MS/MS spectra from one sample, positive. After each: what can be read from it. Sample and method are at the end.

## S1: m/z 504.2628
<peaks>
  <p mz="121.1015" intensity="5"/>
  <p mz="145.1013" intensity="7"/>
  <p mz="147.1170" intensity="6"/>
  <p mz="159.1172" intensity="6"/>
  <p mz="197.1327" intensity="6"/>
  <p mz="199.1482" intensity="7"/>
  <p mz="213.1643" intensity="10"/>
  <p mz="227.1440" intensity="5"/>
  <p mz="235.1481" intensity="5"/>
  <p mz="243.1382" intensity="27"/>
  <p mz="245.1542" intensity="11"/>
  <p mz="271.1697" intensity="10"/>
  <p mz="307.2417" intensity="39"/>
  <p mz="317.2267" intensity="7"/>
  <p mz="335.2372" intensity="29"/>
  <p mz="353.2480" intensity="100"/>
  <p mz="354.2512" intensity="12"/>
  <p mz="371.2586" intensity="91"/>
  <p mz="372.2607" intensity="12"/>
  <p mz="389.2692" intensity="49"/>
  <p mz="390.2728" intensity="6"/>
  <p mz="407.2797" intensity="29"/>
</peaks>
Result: Fragments: 407.2797 C24H39O5+, 307.2417 C23H31+. C24H42NO8S+; most likely C24H38O8S as [M+NH4]+. No structure assigned. Eluted at 243 s.

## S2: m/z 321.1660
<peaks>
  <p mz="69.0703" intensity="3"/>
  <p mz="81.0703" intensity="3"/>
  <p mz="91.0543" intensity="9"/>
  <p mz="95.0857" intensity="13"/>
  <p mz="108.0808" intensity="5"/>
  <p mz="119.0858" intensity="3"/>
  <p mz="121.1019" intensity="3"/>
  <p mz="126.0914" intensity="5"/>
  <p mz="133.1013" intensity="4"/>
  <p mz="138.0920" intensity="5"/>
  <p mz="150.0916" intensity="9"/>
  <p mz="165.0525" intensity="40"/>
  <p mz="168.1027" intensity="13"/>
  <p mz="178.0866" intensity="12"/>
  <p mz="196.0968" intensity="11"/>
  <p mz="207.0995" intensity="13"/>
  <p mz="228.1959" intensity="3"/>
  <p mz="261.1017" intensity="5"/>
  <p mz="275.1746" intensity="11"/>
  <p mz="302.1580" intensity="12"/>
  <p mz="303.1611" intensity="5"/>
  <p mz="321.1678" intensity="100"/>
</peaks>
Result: Tentative composition C16H26NaO5+. A better scan would help confirm this. Eluted at 244 s.

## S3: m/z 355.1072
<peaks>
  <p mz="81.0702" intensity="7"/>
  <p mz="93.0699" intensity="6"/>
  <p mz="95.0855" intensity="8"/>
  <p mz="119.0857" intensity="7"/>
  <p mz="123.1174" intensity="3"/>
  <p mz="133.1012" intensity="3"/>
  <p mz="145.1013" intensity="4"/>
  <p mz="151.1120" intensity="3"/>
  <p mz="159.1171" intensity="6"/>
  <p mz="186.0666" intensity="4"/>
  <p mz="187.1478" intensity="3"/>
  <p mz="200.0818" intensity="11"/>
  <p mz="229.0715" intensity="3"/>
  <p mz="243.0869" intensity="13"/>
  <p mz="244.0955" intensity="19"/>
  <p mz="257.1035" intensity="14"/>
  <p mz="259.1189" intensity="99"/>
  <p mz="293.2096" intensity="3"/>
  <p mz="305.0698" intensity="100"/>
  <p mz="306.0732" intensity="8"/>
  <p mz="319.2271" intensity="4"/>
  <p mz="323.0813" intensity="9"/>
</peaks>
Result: Fragments: 323.0813 C13H15N4O4S+, 305.0698 C13H13N4O3S+, 259.1189 C13H15N4O2+, 257.1035 C13H13N4O2+, 243.0869 C12H11N4O2+, 200.0818 C11H10N3O+. C14H19N4O5S+; most likely C14H18N4O5S as [M+H]+. No structure assigned. Eluted at 244 s.

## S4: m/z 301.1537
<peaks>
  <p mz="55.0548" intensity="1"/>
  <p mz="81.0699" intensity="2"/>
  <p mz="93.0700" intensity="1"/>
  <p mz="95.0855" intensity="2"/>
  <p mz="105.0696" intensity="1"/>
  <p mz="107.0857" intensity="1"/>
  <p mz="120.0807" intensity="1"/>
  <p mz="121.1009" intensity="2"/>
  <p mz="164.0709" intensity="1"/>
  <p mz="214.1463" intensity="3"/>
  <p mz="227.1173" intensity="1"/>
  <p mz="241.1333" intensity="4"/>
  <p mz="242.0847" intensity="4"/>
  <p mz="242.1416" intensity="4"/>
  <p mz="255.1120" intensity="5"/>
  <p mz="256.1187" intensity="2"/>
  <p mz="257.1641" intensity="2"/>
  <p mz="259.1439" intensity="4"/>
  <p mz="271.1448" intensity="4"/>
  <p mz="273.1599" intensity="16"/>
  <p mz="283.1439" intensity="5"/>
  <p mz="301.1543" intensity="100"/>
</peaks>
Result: Mass differences fit H2O to 283.1439, CO to 273.1599, C2H6O to 255.1120, C2H4O2 to 241.1333. Tentative composition C17H21N2O3+. Another ion of the same compound would help confirm this. Eluted at 244 s.

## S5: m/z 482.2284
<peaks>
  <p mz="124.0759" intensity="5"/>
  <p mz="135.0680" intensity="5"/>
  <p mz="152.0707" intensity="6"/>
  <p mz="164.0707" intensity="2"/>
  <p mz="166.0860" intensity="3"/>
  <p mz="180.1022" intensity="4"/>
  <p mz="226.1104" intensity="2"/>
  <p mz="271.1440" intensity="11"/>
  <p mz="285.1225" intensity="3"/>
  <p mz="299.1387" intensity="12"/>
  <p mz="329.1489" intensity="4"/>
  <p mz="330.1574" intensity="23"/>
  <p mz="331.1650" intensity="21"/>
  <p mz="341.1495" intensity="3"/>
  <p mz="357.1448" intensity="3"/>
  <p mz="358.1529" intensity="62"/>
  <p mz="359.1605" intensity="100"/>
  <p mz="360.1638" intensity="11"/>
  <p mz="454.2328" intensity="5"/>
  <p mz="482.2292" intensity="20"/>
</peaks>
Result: Fragment formulas: 359.1605 C19H23N2O5+, 331.1650 C18H23N2O4+, 299.1387 C17H19N2O3+, 271.1440 C16H19N2O2+. C26H32N3O6+; most likely C26H31N3O6 as [M+H]+. No structure assigned. Eluted at 244 s.

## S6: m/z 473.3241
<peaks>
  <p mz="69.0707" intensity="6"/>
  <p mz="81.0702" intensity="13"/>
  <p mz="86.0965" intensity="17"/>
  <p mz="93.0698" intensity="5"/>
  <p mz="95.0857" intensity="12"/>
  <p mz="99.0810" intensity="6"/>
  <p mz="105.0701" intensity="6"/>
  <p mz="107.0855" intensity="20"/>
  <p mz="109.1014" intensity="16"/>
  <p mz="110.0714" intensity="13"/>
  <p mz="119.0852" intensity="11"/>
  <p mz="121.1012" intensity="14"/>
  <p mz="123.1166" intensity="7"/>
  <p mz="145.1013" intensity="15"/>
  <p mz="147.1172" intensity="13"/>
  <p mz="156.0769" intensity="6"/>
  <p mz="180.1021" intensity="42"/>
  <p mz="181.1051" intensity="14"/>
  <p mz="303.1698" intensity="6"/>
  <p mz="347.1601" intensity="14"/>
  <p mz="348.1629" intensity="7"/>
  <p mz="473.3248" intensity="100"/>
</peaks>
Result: Small ions: 145.1013 C11H13+, 121.1012 C9H13+, 109.1014 C8H13+, 107.0855 C8H11+, 86.0965 C5H12N+. Often a marker: 86.0965 (leucine or isoleucine immonium); isomers are possible. Eluted at 244 s.

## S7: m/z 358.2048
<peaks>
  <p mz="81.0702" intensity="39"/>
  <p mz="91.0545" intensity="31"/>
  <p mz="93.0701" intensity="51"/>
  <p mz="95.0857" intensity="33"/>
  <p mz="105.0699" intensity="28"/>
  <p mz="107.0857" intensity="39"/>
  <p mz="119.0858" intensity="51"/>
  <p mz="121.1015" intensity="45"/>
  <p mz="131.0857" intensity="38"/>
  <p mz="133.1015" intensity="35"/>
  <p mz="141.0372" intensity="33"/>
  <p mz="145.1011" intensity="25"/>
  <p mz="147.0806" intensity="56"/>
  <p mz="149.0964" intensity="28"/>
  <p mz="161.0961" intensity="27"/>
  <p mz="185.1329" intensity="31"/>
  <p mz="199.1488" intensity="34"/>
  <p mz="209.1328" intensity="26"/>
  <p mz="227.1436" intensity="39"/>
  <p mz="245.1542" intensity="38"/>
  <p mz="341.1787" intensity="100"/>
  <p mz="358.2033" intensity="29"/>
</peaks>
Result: Mass differences fit NH3 to 341.1787. Small ions: 121.1015 C9H13+, 119.0858 C9H11+, 107.0857 C8H11+, 93.0701 C7H9+, 81.0702 C6H9+. Formula candidates: C18H32NO4S+, score 0.70; C21H29ClN3+, score 0.30. Eluted at 245 s.

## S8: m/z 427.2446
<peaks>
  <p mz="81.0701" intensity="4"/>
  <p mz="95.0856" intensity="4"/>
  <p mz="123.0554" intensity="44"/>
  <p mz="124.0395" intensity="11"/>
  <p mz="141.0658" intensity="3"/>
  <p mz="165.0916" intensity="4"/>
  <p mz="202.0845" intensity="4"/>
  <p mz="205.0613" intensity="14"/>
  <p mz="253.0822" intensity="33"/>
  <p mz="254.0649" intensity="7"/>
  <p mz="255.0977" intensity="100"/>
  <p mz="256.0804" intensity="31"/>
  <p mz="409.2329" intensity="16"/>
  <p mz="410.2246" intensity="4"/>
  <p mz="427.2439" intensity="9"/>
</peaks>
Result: Mass differences fit H2O to 409.2329. Formula candidates: C21H35N2O7+, score 0.72. Top candidate: [M+H]+ of C21H34N2O7. Under C21H35N2O7+: fragments: 255.0977 C11H15N2O5+, 123.0554 C6H7N2O+. Eluted at 245 s.

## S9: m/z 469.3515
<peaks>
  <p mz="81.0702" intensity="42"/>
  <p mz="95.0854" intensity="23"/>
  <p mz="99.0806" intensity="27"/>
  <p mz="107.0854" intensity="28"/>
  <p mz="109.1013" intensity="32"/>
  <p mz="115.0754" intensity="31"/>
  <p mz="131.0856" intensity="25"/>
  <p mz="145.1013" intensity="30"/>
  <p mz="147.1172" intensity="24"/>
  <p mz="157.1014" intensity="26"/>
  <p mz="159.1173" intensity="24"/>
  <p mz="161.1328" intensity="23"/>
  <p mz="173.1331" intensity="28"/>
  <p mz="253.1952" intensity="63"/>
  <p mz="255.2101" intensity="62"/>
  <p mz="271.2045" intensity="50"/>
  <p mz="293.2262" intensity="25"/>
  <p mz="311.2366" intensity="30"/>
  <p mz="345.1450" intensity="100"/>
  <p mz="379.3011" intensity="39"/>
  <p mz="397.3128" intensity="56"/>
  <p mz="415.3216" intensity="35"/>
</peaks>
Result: Mass differences fit 3 H2O to 415.3216. Assigned ions: 255.2101 C19H27+, 253.1952 C19H25+. C27H49O6+; most likely C27H48O6 as [M+H]+. No structure assigned. Eluted at 246 s.

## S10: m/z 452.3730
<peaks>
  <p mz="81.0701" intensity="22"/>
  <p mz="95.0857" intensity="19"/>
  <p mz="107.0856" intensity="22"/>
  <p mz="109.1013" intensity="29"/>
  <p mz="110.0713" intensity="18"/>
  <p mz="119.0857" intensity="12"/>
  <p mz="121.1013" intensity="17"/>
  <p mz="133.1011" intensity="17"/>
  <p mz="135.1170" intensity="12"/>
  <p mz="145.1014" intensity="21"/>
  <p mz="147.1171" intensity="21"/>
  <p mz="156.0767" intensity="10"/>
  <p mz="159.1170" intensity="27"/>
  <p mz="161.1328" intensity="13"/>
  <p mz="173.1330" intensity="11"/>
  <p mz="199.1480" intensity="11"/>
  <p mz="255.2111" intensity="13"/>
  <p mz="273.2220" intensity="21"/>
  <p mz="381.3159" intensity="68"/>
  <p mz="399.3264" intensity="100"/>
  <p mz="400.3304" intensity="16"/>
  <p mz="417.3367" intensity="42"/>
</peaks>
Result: Mass differences fit H2O + NH3 to 417.3367. Fragments: 417.3367 C27H45O3+, 399.3264 C27H43O2+, 381.3159 C27H41O+, 159.1170 C12H15+, 109.1013 C8H13+, 107.0856 C8H11+. C27H50NO4+; most likely C27H46O4 as [M+NH4]+. No structure assigned. Eluted at 247 s.
Possible structures for C27H46O4 [M+NH4]+ (probability): 3alpha,7alpha,12alpha-trihydroxy-5beta-cholestan-26-al, CC(C=O)CCCC(C)C1CCC2C3C(O)CC4CC(O)CCC4(C)C3CC(O)C12C, p=0.12; 5-Cholestene-3beta,7alpha,12alpha,25-tetrol, CC(CCCC(C)(C)O)C1CCC2C3C(O)C=C4CC(O)CCC4(C)C3CC(O)C12C, p=0.04; CC(CCC(O)C(C)(C)O)C1CCC2C3C(O)CC4CC(=O)CCC4(C)C3CCC12C, p=0.03; other, p=0.81

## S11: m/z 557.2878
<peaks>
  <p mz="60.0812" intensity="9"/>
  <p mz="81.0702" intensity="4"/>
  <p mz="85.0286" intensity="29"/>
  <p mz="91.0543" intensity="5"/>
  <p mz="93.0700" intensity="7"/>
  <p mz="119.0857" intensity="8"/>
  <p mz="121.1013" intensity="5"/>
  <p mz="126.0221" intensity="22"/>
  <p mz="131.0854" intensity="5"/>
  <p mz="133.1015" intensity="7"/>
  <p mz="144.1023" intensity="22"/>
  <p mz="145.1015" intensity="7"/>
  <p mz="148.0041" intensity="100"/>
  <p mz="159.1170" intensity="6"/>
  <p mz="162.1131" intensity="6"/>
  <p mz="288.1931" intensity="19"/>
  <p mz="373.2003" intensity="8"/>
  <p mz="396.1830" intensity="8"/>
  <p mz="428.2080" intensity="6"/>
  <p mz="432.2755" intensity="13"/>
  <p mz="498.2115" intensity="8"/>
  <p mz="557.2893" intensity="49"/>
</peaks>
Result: C25H46N2NaO8S+; most likely C25H46N2O8S as [M+Na]+. No structure assigned. Another ion of the same compound would help confirm this. Eluted at 247 s.

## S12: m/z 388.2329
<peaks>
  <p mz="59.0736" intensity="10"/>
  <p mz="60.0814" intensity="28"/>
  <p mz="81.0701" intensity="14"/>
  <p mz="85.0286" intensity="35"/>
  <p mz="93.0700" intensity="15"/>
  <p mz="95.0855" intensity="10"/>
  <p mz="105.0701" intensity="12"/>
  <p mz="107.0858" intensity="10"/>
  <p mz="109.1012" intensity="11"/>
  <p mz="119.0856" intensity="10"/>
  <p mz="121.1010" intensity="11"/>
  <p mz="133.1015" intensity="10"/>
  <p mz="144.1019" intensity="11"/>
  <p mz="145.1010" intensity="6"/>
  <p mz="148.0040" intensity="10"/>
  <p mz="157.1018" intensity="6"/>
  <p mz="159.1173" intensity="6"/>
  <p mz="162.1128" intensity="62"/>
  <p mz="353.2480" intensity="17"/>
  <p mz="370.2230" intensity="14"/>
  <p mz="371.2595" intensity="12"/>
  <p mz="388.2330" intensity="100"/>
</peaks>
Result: Mass differences fit H2O to 370.2230. Fragment formulas: 162.1128 C7H16NO3+, 85.0286 C4H5O2+. A weak lead: CAR 12:2;O3, C19H33NO7, [M+H]+. Eluted at 248 s.

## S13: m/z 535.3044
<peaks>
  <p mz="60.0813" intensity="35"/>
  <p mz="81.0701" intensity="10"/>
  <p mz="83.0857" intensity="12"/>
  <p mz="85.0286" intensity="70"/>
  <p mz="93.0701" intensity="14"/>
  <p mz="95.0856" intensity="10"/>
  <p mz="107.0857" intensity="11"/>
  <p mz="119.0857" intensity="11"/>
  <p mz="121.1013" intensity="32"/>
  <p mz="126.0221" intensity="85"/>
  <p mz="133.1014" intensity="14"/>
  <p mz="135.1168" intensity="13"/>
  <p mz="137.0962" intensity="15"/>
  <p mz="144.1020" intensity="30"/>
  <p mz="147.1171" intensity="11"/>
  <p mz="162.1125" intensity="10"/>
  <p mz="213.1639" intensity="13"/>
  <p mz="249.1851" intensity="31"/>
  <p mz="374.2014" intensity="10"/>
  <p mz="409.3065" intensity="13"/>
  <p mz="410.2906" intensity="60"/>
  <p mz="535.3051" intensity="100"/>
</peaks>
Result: Assigned ions: 410.2906 C23H40NO5+, 126.0221 C2H8NO3S+, 85.0286 C4H5O2+. C25H47N2O8S+; most likely C25H46N2O8S as [M+H]+. No structure assigned. Eluted at 248 s.
Possible structures for C25H46N2O8S [M+H]+ (probability): C[N+](C)(C)CC(CC(=O)[O-])OC(=O)CCCCCCCC=CCCCCCC(=O)NCCS(=O)(=O)O (in silico), p=0.18; other, p=0.82

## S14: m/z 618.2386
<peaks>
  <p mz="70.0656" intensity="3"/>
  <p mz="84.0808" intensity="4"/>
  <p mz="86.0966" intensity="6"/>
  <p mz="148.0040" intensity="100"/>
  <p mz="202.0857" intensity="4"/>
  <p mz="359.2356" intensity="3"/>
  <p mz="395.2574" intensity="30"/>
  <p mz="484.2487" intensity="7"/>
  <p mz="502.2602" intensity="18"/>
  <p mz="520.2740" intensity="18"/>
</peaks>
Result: [M+Na]+ of C26H45NO10S2; a weak lead is 3-Sulfocholyltaurine, CC(CCC(=O)NCCS(=O)(=O)O)C1CCC2C3C(O)CC4CC(OS(=O)(=O)O)CCC4(C)C3CC(O)C12C or something close to it. Eluted at 248 s.
Possible structures for C26H45NO10S2 [M+Na]+ (probability): 3-Sulfocholyltaurine, CC(CCC(=O)NCCS(=O)(=O)O)C1CCC2C3C(O)CC4CC(OS(=O)(=O)O)CCC4(C)C3CC(O)C12C, p=0.14; CC(CCC(=O)NCCS(=O)(=O)O)C1CCC2C3C(OS(=O)(=O)O)CC4CC(O)CCC4(C)C3CC(O)C12C, p=0.09; CC(CCC(=O)NCCS(=O)(=O)O)C1CCC2C3C(OS(=O)(=O)O)C(O)C4CC(O)CCC4(C)C3CCC12C, p=0.07; other, p=0.70

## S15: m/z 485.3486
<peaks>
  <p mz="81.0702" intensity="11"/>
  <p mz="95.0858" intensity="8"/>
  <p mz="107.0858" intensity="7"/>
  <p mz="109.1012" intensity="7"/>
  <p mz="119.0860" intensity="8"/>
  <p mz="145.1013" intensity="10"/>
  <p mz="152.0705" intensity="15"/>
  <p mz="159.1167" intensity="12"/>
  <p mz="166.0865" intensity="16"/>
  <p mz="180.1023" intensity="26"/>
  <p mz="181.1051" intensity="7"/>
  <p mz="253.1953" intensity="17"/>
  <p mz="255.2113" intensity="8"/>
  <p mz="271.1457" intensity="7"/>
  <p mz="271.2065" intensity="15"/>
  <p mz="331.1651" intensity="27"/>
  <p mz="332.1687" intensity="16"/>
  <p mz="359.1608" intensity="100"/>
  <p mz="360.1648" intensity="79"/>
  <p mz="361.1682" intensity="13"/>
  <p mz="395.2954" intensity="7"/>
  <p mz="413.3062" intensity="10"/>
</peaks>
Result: Small ions: 159.1167 C12H15+, 145.1013 C11H13+, 119.0860 C9H11+, 95.0858 C7H11+, 81.0702 C6H9+. Eluted at 248 s.

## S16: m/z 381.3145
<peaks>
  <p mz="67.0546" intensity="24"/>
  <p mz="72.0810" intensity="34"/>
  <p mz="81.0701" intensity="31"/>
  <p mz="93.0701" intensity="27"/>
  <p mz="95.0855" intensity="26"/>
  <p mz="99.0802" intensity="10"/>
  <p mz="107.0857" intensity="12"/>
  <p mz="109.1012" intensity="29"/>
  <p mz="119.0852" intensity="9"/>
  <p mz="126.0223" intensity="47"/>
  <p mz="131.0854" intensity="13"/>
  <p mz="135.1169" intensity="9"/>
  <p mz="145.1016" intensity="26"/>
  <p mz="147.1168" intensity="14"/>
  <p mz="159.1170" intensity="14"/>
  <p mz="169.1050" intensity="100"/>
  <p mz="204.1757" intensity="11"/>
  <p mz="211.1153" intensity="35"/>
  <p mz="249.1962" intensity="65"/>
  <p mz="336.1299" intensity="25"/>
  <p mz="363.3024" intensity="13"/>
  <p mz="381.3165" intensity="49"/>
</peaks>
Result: Tentative composition C27H41O+. Possibly formed in the source. Eluted at 249 s.

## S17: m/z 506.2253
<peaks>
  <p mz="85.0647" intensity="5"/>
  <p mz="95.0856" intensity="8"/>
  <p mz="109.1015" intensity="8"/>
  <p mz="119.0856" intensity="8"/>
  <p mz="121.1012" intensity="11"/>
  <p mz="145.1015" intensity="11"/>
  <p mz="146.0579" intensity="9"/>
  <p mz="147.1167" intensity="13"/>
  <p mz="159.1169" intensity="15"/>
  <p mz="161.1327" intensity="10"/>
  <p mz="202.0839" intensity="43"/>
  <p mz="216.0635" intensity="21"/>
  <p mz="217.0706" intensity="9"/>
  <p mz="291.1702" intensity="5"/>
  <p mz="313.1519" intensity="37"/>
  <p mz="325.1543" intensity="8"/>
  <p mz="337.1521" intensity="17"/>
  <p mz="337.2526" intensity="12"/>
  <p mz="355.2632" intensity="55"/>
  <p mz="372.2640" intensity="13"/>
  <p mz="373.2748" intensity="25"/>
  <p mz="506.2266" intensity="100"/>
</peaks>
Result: Assigned ions: 337.1521 C18H22N2NaO3+, 313.1519 C16H22N2NaO3+, 216.0635 C10H11NNaO3+, 202.0839 C10H13NNaO2+, 159.1169 C12H15+, 147.1167 C11H15+. C26H33N3NaO6+; most likely C26H33N3O6 as [M+Na]+. No structure assigned. Eluted at 249 s.

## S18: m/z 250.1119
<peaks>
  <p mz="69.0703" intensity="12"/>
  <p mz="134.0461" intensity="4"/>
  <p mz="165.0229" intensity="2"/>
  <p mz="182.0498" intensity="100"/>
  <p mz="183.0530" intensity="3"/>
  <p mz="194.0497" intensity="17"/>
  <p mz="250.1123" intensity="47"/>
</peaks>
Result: Mass differences fit C4H8 to 194.0497, C5H8 to 182.0498. Fragments: 194.0497 C7H8N5S+, 182.0498 C6H8N5S+, 69.0703 C5H9+. [M+H]+ of C11H15N5S; best candidate, uncertain: N-(3-methylbut-2-enyl)-2-methylsulfanyl-7H-purin-6-amine, CSc1nc(NCC=C(C)C)c2[nH]cnc2n1. Eluted at 249 s.
Possible structures for C11H15N5S [M+H]+ (probability): N-(3-methylbut-2-enyl)-2-methylsulfanyl-7H-purin-6-amine, CSc1nc(NCC=C(C)C)c2[nH]cnc2n1, p=0.62; other, p=0.38

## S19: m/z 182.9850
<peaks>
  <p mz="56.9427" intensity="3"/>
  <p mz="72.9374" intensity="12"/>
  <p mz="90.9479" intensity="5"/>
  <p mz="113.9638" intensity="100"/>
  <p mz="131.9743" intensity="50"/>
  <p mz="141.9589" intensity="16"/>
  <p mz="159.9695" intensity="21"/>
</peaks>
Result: Reads as inorganic or metal-containing ion. Eluted at 249 s.

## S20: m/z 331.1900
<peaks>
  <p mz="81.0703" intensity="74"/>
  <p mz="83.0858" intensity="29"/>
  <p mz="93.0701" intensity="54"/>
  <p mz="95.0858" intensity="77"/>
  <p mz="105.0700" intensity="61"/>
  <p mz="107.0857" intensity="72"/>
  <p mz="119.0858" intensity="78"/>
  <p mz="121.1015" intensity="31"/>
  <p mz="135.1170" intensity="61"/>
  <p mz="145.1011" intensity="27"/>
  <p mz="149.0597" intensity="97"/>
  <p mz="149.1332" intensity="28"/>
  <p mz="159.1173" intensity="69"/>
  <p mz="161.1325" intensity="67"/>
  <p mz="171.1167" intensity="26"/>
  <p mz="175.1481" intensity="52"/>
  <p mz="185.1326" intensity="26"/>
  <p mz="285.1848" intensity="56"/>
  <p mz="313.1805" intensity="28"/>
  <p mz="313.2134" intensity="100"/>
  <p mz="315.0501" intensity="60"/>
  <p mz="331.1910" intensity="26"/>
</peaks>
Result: Mass differences fit H2O to 313.1805, CH2O2 to 285.1848, C6H10O4 to 185.1326. Assigned ions: 149.0597 C9H9O2+, 119.0858 C9H11+, 95.0858 C7H11+. Ion formula C20H27O4+; adduct and structure open. Eluted at 250 s.

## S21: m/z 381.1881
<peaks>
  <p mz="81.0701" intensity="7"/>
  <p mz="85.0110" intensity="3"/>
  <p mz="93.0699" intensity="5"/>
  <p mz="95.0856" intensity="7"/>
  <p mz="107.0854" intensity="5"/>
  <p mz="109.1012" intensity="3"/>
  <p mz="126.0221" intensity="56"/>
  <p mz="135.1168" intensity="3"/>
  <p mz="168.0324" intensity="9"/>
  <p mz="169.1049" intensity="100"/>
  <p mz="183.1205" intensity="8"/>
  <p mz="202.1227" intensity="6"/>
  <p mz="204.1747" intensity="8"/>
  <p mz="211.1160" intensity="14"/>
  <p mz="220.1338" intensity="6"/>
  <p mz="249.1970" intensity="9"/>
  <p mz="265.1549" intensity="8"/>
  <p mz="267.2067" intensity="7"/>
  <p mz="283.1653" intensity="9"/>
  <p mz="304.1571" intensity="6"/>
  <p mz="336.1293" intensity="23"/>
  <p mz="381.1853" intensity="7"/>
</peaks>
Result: Mass differences fit C2H7N to 336.1293. Small ions: 95.0856 C7H11+, 93.0699 C7H9+, 81.0701 C6H9+. Formula candidates: C16H33N2O4S2+, score 0.18. Eluted at 250 s.

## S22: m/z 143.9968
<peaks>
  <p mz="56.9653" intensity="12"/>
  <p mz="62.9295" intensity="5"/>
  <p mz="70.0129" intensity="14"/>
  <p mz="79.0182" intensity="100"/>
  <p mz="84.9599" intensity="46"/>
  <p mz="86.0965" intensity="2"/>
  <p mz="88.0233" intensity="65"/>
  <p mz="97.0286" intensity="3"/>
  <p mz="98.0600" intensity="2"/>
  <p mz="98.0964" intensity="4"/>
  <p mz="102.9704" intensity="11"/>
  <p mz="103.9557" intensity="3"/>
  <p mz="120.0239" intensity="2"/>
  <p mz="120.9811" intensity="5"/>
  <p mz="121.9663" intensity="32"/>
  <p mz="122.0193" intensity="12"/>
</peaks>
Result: Reads as inorganic or metal-containing ion. A better scan would help confirm this. Eluted at 251 s.
